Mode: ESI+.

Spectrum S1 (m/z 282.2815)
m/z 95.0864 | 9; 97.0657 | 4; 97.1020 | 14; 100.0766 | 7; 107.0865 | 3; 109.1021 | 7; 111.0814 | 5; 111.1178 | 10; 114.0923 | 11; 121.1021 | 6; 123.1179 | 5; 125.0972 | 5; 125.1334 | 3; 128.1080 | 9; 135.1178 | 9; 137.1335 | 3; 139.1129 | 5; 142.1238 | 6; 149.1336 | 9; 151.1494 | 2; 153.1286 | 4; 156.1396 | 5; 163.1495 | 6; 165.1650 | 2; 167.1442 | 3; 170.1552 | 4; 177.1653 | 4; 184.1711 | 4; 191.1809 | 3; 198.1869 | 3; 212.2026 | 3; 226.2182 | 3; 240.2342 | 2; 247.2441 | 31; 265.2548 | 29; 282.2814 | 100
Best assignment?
A weak lead: FA 18:1 amide, C18H35NO, [M+H]+. tR 52.4 min.
Annotated peaks: 95.0864 C7H11+ | 97.0657 C6H9O+ | 97.1020 C7H13+ | 100.0766 C5H10NO+ | 107.0865 C8H11+ | 109.1021 C8H13+ | 111.0814 C7H11O+ | 111.1178 C8H15+ | 114.0923 C6H12NO+ | 121.1021 C9H13+ | 123.1179 C9H15+ | 125.0972 C8H13O+ | 125.1334 C9H17+ | 128.1080 C7H14NO+ | 135.1178 C10H15+ | 137.1335 C10H17+ | 139.1129 C9H15O+ | 142.1238 C8H16NO+ | 149.1336 C11H17+ | 151.1494 C11H19+ | 153.1286 C10H17O+ | 156.1396 C9H18NO+ | 165.1650 C12H21+ | 167.1442 C11H19O+ | 170.1552 C10H20NO+ | 184.1711 C11H22NO+ (loss of C7H14) | 198.1869 C12H24NO+ (loss of C6H12) | 212.2026 C13H26NO+ (loss of C5H10) | 226.2182 C14H28NO+ (loss of C4H8) | 240.2342 C15H30NO+ (loss of C3H6) | 247.2441 C18H31+ (loss of H2O + NH3) | 265.2548 C18H33O+ (loss of NH3) | 282.2814 C18H36NO+ precursor

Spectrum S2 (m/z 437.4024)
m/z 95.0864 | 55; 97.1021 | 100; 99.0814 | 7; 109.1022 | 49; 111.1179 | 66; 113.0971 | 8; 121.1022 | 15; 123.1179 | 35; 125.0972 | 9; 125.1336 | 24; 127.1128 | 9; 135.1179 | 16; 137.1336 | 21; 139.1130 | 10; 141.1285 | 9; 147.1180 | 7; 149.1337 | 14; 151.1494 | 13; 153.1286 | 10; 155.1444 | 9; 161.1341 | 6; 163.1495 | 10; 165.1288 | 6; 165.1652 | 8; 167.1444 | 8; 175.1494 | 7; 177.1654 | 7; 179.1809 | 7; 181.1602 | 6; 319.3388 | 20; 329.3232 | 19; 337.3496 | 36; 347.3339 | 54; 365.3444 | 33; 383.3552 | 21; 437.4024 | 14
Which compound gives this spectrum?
Ion formula probably C28H53O3+. tR 52.5 min.
Annotated peaks: 95.0864 C7H11+ | 97.1021 C7H13+ | 99.0814 C6H11O+ | 109.1022 C8H13+ | 111.1179 C8H15+ | 113.0971 C7H13O+ | 121.1022 C9H13+ | 123.1179 C9H15+ | 125.0972 C8H13O+ | 125.1336 C9H17+ | 127.1128 C8H15O+ | 135.1179 C10H15+ | 137.1336 C10H17+ | 139.1130 C9H15O+ | 141.1285 C9H17O+ | 147.1180 C11H15+ | 149.1337 C11H17+ | 151.1494 C11H19+ | 153.1286 C10H17O+ | 155.1444 C10H19O+ | 161.1341 C12H17+ | 163.1495 C12H19+ | 165.1288 C11H17O+ | 165.1652 C12H21+ | 167.1444 C11H19O+ | 175.1494 C13H19+ | 177.1654 C13H21+ | 179.1809 C13H23+ | 181.1602 C12H21O+ | 319.3388 C23H43+ | 337.3496 C23H45O+ | 347.3339 C24H43O+ (loss of C4H10O2) | 365.3444 C24H45O2+ (loss of C4H8O) | 383.3552 C24H47O3+ (loss of C4H6) | 437.4024 C28H53O3+ precursor

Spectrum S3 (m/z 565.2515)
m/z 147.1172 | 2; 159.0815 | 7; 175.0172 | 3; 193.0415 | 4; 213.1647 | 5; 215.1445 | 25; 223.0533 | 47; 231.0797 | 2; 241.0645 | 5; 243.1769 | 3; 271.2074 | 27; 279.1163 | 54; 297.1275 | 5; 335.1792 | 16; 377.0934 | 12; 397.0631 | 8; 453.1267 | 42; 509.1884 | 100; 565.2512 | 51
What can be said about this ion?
Ion formula probably C29H43O7P2+. tR 53.0 min.
Annotated peaks: 159.0815 C11H11O+ | 213.1647 C16H21+ | 215.1445 C15H19O+ | 223.0533 C11H12O3P+ | 241.0645 C11H14O4P+ | 271.2074 C19H27O+ | 279.1163 C15H20O3P+ | 297.1275 C15H22O4P+ | 335.1792 C19H28O3P+ | 377.0934 C15H23O7P2+ | 397.0631 C17H19O7P2+ | 453.1267 C21H27O7P2+ | 509.1884 C25H35O7P2+ (loss of C4H8) | 565.2512 C29H43O7P2+ precursor

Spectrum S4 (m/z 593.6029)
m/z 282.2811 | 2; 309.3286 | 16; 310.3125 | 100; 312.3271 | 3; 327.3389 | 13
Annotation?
[M+H]+ of C38H76N2O2; probably CCCCCCCCCCCCCCCCCC(=O)NCCNC(=O)CCCCCCCCCCCCCCCCC or a near isomer. Likely class: Fatty Acyls. tR 52.3 min.
Chance of each structure for C38H76N2O2 [M+H]+: CCCCCCCCCCCCCCCCCC(=O)NCCNC(=O)CCCCCCCCCCCCCCCCC 0.75 | none of these 0.25
Annotated peaks: 309.3286 C20H41N2+ | 310.3125 C20H40NO+ | 327.3389 C20H43N2O+

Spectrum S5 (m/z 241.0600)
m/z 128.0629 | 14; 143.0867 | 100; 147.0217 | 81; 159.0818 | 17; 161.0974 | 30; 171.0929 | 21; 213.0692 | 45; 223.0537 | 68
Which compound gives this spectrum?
Not annotated. tR 53.1 min.

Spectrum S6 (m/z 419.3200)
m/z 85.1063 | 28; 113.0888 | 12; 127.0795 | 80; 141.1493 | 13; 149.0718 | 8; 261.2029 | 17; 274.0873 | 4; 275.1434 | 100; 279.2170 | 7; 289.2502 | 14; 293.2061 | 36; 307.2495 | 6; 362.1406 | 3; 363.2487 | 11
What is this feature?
Ion formula probably C26H43O4+. This scan alone may not settle the call. Much of the strong signal is not assigned to this ion. tR 52.5 min.

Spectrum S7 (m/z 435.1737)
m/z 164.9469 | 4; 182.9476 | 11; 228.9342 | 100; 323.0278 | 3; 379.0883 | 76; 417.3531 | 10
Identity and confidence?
Composition C19H33O7P2+; not identified further. This scan alone may not settle the call. Much of the strong signal is not assigned to this ion. tR 51.9 min.

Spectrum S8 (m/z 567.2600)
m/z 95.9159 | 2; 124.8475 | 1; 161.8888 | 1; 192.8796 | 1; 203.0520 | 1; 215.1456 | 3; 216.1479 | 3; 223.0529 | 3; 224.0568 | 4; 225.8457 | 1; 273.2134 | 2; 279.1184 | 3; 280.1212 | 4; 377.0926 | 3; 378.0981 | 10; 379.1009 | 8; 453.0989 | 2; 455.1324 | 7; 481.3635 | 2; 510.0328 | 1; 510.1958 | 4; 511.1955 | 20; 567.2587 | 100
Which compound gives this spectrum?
Mass differences fit C4H8 to 511.1955. Candidate ion formulas, none certain: C27H39N2O11+ 0.21. tR 52.8 min.

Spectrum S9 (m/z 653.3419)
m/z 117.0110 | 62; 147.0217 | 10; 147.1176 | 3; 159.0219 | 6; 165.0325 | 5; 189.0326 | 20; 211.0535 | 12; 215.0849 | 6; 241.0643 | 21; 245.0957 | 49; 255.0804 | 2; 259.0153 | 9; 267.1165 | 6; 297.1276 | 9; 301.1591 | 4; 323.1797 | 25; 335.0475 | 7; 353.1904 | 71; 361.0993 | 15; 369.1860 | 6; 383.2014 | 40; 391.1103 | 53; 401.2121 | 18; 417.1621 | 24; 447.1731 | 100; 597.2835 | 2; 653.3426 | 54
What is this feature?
Ion formula probably C34H55O8P2+. tR 52.1 min.
Annotated peaks: 147.0217 C5H8O3P+ | 159.0219 C6H8O3P+ | 165.0325 C5H10O4P+ | 189.0326 C7H10O4P+ | 211.0535 C10H12O3P+ | 215.0849 C10H16O3P+ | 241.0643 C11H14O4P+ | 245.0957 C11H18O4P+ | 259.0153 C6H13O7P2+ | 267.1165 C14H20O3P+ | 297.1276 C15H22O4P+ | 301.1591 C15H26O4P+ | 323.1797 C18H28O3P+ | 335.0475 C12H17O7P2+ | 353.1904 C19H30O4P+ | 361.0993 C15H23O6P2+ | 369.1860 C19H30O5P+ | 383.2014 C20H32O5P+ | 391.1103 C16H25O7P2+ | 417.1621 C19H31O6P2+ | 447.1731 C20H33O7P2+ | 653.3426 C34H55O8P2+ precursor

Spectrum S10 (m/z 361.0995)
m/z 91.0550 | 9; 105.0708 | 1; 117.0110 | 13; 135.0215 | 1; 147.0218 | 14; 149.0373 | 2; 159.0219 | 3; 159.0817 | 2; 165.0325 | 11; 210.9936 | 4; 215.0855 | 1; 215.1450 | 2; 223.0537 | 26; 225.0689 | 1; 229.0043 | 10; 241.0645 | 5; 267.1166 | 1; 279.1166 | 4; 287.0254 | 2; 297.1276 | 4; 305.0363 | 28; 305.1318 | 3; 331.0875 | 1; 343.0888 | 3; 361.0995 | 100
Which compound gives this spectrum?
Reads as calcium adduct ion (CaC17H21O6+). tR 52.1 min.

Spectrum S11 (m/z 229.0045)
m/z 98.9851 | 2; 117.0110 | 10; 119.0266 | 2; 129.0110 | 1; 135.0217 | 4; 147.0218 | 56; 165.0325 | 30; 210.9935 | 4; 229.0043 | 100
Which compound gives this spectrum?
Ion formula probably C5H11O6P2+. tR 52.1 min.
Chance of each structure for C5H10O6P2 [M+H]+: OP1OCC2(CO1)COP(O)OC2 0.20 | OP(O)OCC12COP(OC1)OC2 0.09 | O=P(O)(O)CC12COP(OC1)OC2 0.03 | none of these 0.68
Annotated peaks: 135.0217 C4H8O3P+ (loss of CH3O3P) | 147.0218 C5H8O3P+ (loss of H3O3P) | 210.9935 C5H9O5P2+ (loss of H2O) | 229.0043 C5H11O6P2+ precursor

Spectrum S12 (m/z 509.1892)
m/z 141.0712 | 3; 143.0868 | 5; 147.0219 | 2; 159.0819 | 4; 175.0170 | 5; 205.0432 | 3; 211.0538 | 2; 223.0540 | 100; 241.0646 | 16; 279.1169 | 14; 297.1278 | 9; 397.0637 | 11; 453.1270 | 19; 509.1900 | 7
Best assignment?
Reads as metal adduct ion. tR 53.7 min.

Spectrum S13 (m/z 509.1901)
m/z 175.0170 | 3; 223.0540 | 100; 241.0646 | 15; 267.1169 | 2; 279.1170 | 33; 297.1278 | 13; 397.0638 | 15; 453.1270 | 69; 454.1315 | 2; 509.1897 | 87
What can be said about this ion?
Reads as metal adduct ion. tR 52.6 min.

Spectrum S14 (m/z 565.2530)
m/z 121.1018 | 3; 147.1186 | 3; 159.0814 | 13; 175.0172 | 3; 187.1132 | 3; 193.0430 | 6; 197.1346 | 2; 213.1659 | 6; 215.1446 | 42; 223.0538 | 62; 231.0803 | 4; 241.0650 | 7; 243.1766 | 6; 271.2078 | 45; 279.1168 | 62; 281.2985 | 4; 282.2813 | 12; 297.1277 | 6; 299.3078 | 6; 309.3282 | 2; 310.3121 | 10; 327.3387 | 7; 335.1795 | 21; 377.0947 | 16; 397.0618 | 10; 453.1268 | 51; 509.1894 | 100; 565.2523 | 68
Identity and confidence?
Ion formula probably C29H43O7P2+. tR 52.0 min.
Annotated peaks: 159.0814 C11H11O+ | 213.1659 C16H21+ | 215.1446 C15H19O+ | 223.0538 C11H12O3P+ | 231.0803 C10H16O4P+ | 241.0650 C11H14O4P+ | 243.1766 C17H23O+ | 271.2078 C19H27O+ | 279.1168 C15H20O3P+ | 297.1277 C15H22O4P+ | 335.1795 C19H28O3P+ | 377.0947 C15H23O7P2+ | 397.0618 C17H19O7P2+ | 453.1268 C21H27O7P2+ | 509.1894 C25H35O7P2+ (loss of C4H8) | 565.2523 C29H43O7P2+ precursor

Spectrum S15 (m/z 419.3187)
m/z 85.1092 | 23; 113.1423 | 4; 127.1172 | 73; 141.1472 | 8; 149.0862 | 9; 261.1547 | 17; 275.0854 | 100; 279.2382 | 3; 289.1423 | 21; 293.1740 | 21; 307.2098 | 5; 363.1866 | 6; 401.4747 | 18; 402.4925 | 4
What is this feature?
Composition C26H43O4+; not identified further. This scan alone may not settle the call. Much of the strong signal is not assigned to this ion. tR 53.7 min.

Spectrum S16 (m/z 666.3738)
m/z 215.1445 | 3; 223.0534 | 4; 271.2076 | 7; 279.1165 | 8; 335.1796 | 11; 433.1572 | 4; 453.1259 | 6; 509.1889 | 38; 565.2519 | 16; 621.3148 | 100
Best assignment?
Mass differences fit C2H7N to 621.3148. Candidate ion formulas, none certain: C29H57NNaO14+ 0.09. tR 52.4 min.

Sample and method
Organism or sample type: Mus musculus
Mass spectrometer: LTQ Orbitrap Velos
Preparation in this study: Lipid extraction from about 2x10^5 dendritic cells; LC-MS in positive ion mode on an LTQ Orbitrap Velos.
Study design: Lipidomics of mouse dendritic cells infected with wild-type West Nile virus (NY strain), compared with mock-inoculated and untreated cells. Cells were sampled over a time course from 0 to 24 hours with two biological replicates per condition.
Sample: treatment: mock inoculum; method: lipidomics, positive mode, LTQ Orbitrap Velos; time: 4 h; material: dendritic cells
Data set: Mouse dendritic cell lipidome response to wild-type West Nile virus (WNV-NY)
